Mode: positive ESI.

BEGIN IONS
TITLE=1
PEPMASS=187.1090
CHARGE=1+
53.0367 18
65.0372 19 C5H5+
67.0546 18 C5H7+
77.0384 100 C6H5+
77.0758 7
78.0425 17
79.0535 17 C6H7+
92.0550 18
105.0284 8
106.0612 4
115.0555 35
116.0604 18 C9H8+•
END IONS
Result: Tentative composition C13H15O+. A better scan would help confirm this. RT = 27.3 min

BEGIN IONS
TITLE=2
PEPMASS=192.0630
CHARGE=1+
54.9360 10
55.0538 11 C4H7+
65.0380 100 C5H5+
67.0527 10 C5H7+
79.0521 11
89.0411 10
91.0530 11 C7H7+
92.0472 10
93.0299 10
107.0468 15
116.0535 19
117.0513 10
121.0276 15 C7H5O2+ loss of C3H5NO
176.0590 10
END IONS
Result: Tentative composition C10H10NO3+. A better scan would help confirm this. RT = 27.4 min

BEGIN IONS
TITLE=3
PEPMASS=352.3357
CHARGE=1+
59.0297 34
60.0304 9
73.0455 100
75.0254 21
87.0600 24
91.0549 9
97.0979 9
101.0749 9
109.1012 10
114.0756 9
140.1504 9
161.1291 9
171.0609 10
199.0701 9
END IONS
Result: Small ions: 109.1012 C8H13+. No confident formula. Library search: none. RT = 27.3 min

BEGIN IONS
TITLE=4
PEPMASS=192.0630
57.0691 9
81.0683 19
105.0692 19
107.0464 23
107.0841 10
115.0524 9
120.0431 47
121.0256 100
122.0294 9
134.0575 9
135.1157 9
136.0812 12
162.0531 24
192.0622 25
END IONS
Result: Tentative composition C10H10NO3+. A better scan would help confirm this. Some main peaks are unassigned, so the spectrum may be mixed. RT = 27.5 min

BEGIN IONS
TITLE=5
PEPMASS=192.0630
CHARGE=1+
57.0688 22
79.0536 20 C6H7+
95.0839 13
105.0682 27 C8H9+ loss of C2HNO3
107.0470 16
119.0439 11
120.0430 34 C7H6NO+ loss of C3H4O2
121.0269 100 C7H5O2+ loss of C3H5NO
121.0634 13 C8H9O+ loss of C2HNO2
121.0989 11
125.0933 14
149.1295 20
162.0536 52 C9H8NO2+ loss of CH2O
192.0623 32 C10H10NO3+ precursor
END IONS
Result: Tentative composition C10H10NO3+. A better scan would help confirm this. RT = 27.6 min

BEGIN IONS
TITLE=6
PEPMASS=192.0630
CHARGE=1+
55.0549 8
65.0384 100 C5H5+
69.0674 8
77.0369 18 C6H5+
78.0314 9
79.0527 9 C6H7+
81.0677 8
92.0492 9 C6H6N+
93.0336 24 C6H5O+ loss of C4H5NO2
105.0680 9 C8H9+ loss of C2HNO3
107.0483 28 C7H7O+ loss of C3H3NO2
121.0267 17 C7H5O2+ loss of C3H5NO
122.0928 9
135.0447 8
END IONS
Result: Tentative composition C10H10NO3+. A better scan would help confirm this. RT = 27.6 min

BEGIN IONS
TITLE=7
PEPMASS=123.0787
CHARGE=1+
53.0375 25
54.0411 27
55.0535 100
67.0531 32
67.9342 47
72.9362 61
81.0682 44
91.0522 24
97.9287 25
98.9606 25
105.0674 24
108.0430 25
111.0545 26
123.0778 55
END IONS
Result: Losses from the precursor: H2O to 105.0674, CH4O to 91.0522, C2H2O to 81.0682. Small ions: 67.0531 C5H7+, 55.0535 C4H7+, 53.0375 C4H5+. No confident formula. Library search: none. RT = 27.5 min

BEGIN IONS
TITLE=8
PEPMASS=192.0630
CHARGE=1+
53.0378 9 C4H5+
55.0185 9 C3H3O+
55.0538 10 C4H7+
65.0379 100 C5H5+
66.0403 15
76.0173 10
77.0378 27 C6H5+
78.0436 9
79.0420 9
80.0592 10
92.0466 14
102.0310 14
121.0268 39 C7H5O2+ loss of C3H5NO
131.0715 10
END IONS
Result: Tentative composition C10H10NO3+. A better scan would help confirm this. RT = 27.4 min

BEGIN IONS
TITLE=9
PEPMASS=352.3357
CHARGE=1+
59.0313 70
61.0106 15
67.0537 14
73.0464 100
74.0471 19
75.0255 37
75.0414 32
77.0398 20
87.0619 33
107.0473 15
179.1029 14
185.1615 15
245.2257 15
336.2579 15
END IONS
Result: Small ions: 67.0537 C5H7+. No confident formula. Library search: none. RT = 27.4 min

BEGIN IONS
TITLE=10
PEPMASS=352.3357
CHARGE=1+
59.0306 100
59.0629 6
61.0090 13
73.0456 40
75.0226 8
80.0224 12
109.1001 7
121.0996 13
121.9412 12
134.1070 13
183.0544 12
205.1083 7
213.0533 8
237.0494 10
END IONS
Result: Small ions: 121.0996 C9H13+, 109.1001 C8H13+. No confident formula. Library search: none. RT = 27.3 min

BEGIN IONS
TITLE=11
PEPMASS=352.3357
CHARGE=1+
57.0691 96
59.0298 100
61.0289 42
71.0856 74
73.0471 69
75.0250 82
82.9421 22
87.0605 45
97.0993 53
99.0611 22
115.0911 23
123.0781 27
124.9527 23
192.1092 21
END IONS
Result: Small ions: 71.0856 C5H11+, 61.0289 C2H5O2+, 57.0691 C4H9+. No confident formula. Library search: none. RT = 27.5 min

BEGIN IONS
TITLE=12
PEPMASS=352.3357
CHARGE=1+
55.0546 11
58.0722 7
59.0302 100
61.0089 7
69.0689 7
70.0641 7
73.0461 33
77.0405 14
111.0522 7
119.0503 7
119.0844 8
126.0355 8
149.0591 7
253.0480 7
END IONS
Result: Small ions: 119.0844 C9H11+, 70.0641 C4H8N+, 69.0689 C5H9+, 55.0546 C4H7+. No confident formula. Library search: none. RT = 27.4 min

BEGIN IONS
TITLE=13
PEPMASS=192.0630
52.0306 9
53.0395 10
55.0534 10 C4H7+
65.0376 100 C5H5+
69.0328 10 C4H5O+
80.0581 10
93.0319 23 C6H5O+ loss of C4H5NO2
102.0304 10
105.0688 20 C8H9+ loss of C2HNO3
107.0472 22 C7H7O+ loss of C3H3NO2
107.0656 12
120.0422 19
121.0245 19
190.0732 10
END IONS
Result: Tentative composition C10H10NO3+. A better scan would help confirm this. RT = 27.6 min

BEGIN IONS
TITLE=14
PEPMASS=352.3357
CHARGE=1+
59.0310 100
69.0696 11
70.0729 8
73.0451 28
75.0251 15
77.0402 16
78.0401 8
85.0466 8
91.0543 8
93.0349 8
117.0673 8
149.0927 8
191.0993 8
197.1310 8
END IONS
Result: Small ions: 91.0543 C7H7+, 69.0696 C5H9+. No confident formula. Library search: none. RT = 27.5 min

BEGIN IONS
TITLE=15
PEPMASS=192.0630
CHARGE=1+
57.0323 7 C3H5O+
58.9603 6
67.0560 12
91.0521 13
106.0755 8
107.0473 11 C7H7O+ loss of C3H3NO2
108.0494 7
119.0465 7
120.0433 26 C7H6NO+ loss of C3H4O2
121.0270 100 C7H5O2+ loss of C3H5NO
134.0555 7
142.0737 6
162.0518 41
192.0634 24 C10H10NO3+ precursor
END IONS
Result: Tentative composition C10H10NO3+. RT = 27.3 min

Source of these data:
Organism or sample type: Brachypodium distachyon
Instrument: 6520 Quadrupole Time-of-Flight LC/MS
Preparation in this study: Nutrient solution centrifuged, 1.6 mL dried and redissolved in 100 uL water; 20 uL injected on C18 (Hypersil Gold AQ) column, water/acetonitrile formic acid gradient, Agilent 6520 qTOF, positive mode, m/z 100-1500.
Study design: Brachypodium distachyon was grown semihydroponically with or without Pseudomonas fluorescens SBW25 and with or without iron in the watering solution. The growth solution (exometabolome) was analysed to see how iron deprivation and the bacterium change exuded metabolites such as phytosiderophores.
Strain: Bd21 and SBW25
Material: plant growth solution
Data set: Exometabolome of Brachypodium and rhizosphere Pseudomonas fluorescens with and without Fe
Tags: Grass, Pseudomonas, Iron deficiency, Phytosiderophore
MassIVE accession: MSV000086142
